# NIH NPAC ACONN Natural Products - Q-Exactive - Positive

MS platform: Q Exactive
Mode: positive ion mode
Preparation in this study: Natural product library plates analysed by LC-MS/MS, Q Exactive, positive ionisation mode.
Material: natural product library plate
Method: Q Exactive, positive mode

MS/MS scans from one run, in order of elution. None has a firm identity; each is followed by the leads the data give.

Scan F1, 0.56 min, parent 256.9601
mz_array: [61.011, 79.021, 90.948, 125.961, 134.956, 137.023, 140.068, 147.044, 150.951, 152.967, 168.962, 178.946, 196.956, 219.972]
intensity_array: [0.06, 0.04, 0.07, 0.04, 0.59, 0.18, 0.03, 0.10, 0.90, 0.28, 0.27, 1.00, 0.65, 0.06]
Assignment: Likely inorganic or metal-containing ion.

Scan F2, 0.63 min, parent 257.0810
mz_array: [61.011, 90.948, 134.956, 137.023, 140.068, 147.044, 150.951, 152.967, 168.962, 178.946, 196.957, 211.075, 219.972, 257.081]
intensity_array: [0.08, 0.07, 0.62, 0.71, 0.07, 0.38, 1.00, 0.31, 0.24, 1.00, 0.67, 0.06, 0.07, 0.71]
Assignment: Tentative composition C15H13O4+. May be an in-source fragment. Some main peaks are unassigned, so the spectrum may be mixed.

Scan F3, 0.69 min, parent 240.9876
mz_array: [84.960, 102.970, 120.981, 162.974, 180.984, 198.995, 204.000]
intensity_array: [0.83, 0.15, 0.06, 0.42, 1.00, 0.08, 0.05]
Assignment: Likely inorganic or metal-containing ion. This scan alone may not settle the call.

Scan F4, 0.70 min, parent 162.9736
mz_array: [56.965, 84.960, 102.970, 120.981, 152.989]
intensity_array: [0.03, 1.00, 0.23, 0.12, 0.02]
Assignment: Likely inorganic or metal-containing ion.

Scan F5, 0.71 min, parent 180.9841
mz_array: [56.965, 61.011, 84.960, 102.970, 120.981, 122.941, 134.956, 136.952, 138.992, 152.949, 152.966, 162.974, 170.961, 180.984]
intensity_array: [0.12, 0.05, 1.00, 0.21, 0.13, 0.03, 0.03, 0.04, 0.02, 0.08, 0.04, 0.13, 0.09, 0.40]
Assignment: Likely inorganic or metal-containing ion.

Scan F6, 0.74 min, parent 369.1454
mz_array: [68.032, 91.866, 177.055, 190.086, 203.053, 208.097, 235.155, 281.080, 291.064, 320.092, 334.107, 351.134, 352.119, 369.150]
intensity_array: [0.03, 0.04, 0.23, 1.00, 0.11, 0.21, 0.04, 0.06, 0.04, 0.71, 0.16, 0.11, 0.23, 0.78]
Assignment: Neutral losses: NH3 to 352.119, H2O to 351.134, H2O + NH3 to 334.107. Formula candidates: C20H21N2O5+, score 0.81. Top candidate: [M+H]+ of C20H20N2O5. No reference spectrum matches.

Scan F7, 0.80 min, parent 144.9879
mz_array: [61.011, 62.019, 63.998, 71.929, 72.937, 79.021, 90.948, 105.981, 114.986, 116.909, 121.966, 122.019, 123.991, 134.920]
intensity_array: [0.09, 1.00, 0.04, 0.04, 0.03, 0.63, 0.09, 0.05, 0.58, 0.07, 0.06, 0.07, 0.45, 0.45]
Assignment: Likely inorganic or metal-containing ion. This scan alone may not settle the call.

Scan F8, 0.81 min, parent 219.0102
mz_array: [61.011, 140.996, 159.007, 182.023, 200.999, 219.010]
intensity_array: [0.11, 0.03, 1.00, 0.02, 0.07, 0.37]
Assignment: Formula candidates: C6H8ClN4OS+, score 0.46; C5H8N4O2PS+, score 0.13. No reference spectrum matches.

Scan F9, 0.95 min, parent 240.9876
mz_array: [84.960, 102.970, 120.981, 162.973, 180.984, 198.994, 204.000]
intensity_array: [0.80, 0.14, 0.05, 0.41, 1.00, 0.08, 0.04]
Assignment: Likely inorganic or metal-containing ion. This scan alone may not settle the call.

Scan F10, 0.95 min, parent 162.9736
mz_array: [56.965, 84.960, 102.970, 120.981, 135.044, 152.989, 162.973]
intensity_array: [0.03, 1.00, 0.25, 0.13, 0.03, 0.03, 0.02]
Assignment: Likely inorganic or metal-containing ion.

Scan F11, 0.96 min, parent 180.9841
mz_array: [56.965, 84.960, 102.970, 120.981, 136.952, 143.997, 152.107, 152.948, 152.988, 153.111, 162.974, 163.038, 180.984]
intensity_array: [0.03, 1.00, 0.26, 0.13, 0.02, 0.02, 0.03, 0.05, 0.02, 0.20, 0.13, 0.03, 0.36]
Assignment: Likely inorganic or metal-containing ion.

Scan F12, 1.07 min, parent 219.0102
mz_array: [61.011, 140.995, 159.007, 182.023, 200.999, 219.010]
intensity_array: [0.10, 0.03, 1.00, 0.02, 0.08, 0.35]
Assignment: Formula candidates: C6H8ClN4OS+, score 0.72; C5H8N4O2PS+, score 0.13. Top candidate: [M+H]+ of C6H7ClN4OS. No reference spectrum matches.

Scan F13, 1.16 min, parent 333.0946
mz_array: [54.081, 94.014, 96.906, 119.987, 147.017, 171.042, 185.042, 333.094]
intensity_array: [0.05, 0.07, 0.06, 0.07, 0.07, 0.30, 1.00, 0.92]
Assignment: Neutral losses: C6H10O5 to 171.042. [M+Na]+ of C15H18O7; a weak lead is 1-O-trans-cinnamoyl-beta-D-glucopyranose, O=C(C=Cc1ccccc1)OC1OC(CO)C(O)C(O)C1O or something close to it.
Candidates for C15H18O7 [M+Na]+, with the chance of each: 1-O-trans-cinnamoyl-beta-D-glucopyranose, O=C(C=Cc1ccccc1)OC1OC(CO)C(O)C(O)C1O (0.43); something else (0.57)

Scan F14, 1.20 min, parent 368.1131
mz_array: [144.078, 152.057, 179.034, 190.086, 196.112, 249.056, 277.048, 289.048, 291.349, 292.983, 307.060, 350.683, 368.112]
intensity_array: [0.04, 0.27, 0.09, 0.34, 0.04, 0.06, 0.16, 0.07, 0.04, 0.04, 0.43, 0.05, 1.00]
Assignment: [M+H]+ of C20H17NO6, probably Bicuculline, CN1CCc2cc3c(cc2C1C1OC(=O)c2c1ccc1c2OCO1)OCO3. Class: Tetrahydroisoquinolines.
Candidates for C20H17NO6 [M+H]+, with the chance of each: Bicuculline, CN1CCc2cc3c(cc2C1C1OC(=O)c2c1ccc1c2OCO1)OCO3 (0.83); CN1CCc2cc3c(cc2C1C1OC(=O)c2cc4c(cc21)OCO4)OCO3 (0.07); CN1CCc2cc3c(cc2C1C1OC(=O)c2ccc4c(c21)OCO4)OCO3 (0.04); CN1CCc2cc3c(cc2C1C1C(=O)Oc2c1ccc1c2OCO1)OCO3 (0.03); something else (0.03)

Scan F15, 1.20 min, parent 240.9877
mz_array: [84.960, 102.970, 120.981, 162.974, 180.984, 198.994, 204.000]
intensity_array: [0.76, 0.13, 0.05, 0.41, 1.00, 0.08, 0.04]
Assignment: Likely inorganic or metal-containing ion. This scan alone may not settle the call.

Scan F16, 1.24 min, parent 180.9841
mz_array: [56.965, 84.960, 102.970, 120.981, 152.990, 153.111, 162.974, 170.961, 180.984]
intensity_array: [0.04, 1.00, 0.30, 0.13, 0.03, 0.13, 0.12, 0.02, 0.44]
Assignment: Reads as calcium adduct ion (CaC3H9O4S+).

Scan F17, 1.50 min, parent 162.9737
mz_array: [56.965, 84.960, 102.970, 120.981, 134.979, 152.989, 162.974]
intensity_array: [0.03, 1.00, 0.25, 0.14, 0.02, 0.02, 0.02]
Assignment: Likely inorganic or metal-containing ion.

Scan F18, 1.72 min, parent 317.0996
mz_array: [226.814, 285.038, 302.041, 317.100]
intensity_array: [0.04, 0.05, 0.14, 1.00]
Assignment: Tentative composition C15H18NaO6+. Another ion of the same compound would help confirm this.

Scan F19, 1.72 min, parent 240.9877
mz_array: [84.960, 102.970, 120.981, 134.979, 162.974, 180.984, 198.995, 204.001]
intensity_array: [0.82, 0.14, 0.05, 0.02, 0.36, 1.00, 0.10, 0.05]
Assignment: Likely inorganic or metal-containing ion. This scan alone may not settle the call.

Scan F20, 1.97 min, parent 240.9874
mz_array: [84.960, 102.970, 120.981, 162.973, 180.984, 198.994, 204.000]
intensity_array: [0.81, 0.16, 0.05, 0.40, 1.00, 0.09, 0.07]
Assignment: Likely inorganic or metal-containing ion.

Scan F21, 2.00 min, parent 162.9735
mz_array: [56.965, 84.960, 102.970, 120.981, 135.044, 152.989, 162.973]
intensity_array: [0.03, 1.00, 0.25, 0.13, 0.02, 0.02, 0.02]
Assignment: Likely inorganic or metal-containing ion.

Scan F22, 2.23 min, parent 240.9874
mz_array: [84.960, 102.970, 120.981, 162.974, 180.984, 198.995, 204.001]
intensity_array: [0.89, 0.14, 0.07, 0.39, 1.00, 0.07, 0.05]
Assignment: Likely inorganic or metal-containing ion. This scan alone may not settle the call.

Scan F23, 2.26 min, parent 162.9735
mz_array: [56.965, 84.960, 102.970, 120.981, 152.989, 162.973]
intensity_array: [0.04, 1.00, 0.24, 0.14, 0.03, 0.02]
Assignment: Likely inorganic or metal-containing ion.

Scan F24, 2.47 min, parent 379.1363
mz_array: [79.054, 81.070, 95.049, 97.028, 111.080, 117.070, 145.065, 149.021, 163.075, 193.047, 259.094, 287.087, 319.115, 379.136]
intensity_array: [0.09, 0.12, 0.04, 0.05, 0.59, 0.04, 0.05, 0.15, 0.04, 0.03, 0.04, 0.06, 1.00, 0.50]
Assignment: Neutral losses: C2H4O2 to 319.115. [M+Na]+ of C17H24O8, probably COC(C=CC(OC(C)=O)C(C)OC(C)=O)C(O)C1CC=CC(=O)O1. Class: Carboxylic acids and derivatives.
Candidates for C17H24O8 [M+Na]+, with the chance of each: COC(C=CC(OC(C)=O)C(C)OC(C)=O)C(O)C1CC=CC(=O)O1 (0.84); something else (0.16)

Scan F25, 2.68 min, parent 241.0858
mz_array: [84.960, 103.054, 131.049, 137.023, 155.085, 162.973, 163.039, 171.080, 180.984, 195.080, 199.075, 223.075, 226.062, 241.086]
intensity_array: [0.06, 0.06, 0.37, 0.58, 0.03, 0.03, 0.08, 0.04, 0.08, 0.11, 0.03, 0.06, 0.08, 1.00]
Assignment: Neutral losses: H2O to 223.075, CH2O2 to 195.080, C6H6 to 163.039. Likely 7-Hydroxyflavanone, O=C1CC(c2ccccc2)Oc2cc(O)ccc21 or a close isomer (C15H12O3, [M+H]+). Class: Flavonoids.
Candidates for C15H12O3 [M+H]+, with the chance of each: 7-Hydroxyflavanone, O=C1CC(c2ccccc2)Oc2cc(O)ccc21 (0.14); 6-Hydroxyflavanone, O=C1CC(c2ccccc2)Oc2ccc(O)cc21 (0.12); 2',4'-Dihydroxychalcone, O=C(C=Cc1ccccc1)c1ccc(O)cc1O (0.08); something else (0.66)

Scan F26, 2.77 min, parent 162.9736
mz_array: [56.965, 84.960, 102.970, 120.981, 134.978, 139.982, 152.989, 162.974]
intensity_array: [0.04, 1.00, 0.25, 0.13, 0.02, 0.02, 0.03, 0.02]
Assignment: Likely inorganic or metal-containing ion.

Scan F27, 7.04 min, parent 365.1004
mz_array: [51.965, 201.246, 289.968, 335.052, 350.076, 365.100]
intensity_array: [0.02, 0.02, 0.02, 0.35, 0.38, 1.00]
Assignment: Tentative composition C19H18NaO6+.
Candidates for C19H18O6 [M+Na]+, with the chance of each: zapotin, COc1cccc(OC)c1-c1cc(=O)c2c(OC)c(OC)ccc2o1 (0.32); something else (0.68)

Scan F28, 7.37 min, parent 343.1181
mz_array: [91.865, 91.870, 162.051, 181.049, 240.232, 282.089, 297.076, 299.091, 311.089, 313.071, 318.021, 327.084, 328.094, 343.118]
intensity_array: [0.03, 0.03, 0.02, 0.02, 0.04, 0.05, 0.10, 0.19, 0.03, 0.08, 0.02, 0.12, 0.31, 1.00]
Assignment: Neutral losses: C2H6O to 297.076. Ion C19H19O6+, likely [M+H]+ of C19H18O6; structure open. Class: Flavonoids.
Candidates for C19H18O6 [M+H]+, with the chance of each: zapotin, COc1cccc(OC)c1-c1cc(=O)c2c(OC)c(OC)ccc2o1 (0.11); something else (0.89)

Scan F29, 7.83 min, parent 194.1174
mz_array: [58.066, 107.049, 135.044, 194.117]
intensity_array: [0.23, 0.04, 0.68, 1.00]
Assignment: Neutral losses: C3H9N to 135.044. Tentatively (4-carboxyphenyl)methyl-trimethylazanium, C[N+](C)(C)Cc1ccc(C(=O)O)cc1 (C11H16NO2, [M]+).
Candidates for C11H16NO2 [M]+, with the chance of each: (4-carboxyphenyl)methyl-trimethylazanium, C[N+](C)(C)Cc1ccc(C(=O)O)cc1 (0.58); (3-carboxyphenyl)methyl-trimethylazanium, C[N+](C)(C)Cc1cccc(C(=O)O)c1 (0.06); something else (0.36)
